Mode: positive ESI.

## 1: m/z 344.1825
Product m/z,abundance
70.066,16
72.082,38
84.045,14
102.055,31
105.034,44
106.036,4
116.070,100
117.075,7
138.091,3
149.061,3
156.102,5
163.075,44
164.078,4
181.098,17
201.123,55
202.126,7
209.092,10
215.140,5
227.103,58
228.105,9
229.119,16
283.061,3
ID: [M+H]+ of C15H25N3O6; a weak lead is Glu-Val-Pro, CC(C)C(NC(=O)C(N)CCC(=O)O)C(=O)N1CCCC1C(=O)O or something close to it. Class: Carboxylic acids and derivatives. Observed at 36 s.
Candidates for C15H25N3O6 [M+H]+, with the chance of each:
Glu-Val-Pro, CC(C)C(NC(=O)C(N)CCC(=O)O)C(=O)N1CCCC1C(=O)O (55%)
none of these (45%)

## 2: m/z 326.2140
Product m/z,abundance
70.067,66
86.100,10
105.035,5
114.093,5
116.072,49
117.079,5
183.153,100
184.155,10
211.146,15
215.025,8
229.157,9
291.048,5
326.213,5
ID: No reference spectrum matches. Formula: undetermined. Low-mass fragments fit 116.072 C5H10NO2+, 70.067 C4H8N+. Often a marker: 70.067 (proline immonium); isomers are possible. Observed at 144 s.

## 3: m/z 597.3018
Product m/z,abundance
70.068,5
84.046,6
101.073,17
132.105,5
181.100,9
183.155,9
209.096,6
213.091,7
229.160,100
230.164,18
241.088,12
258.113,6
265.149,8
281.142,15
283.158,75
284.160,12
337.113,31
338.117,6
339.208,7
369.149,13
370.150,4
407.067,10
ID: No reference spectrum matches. Formula: undetermined. Low-mass fragments fit 101.073 C4H9N2O+, 84.046 C4H6NO+. Observed at 168 s.

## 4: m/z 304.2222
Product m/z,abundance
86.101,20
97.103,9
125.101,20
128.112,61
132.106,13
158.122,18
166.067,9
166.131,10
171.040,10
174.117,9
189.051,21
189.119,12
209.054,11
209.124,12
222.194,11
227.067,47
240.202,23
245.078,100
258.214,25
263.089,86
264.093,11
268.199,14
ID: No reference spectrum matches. Formula: undetermined. Precursor loses 2 H2O to 268.199. Low-mass fragments fit 97.103 C7H13+. Observed at 211 s.

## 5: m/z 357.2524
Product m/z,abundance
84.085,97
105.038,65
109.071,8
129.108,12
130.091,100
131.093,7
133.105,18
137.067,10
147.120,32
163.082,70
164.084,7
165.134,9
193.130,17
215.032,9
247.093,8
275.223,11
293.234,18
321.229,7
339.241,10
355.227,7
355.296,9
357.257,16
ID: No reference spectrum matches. Formula: undetermined. Precursor loses H2O to 339.241, CH2O2 + H2O to 293.234. Observed at 252 s.

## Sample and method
Organism or sample type: Homo sapiens
Mass spectrometer: maXis
Preparation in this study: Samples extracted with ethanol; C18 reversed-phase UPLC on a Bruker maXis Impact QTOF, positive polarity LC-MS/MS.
Clinical group: healthy late preterm infant
Material: oral cavity swab
Method: C18 RP-UPLC maXis Impact positive mode
MassIVE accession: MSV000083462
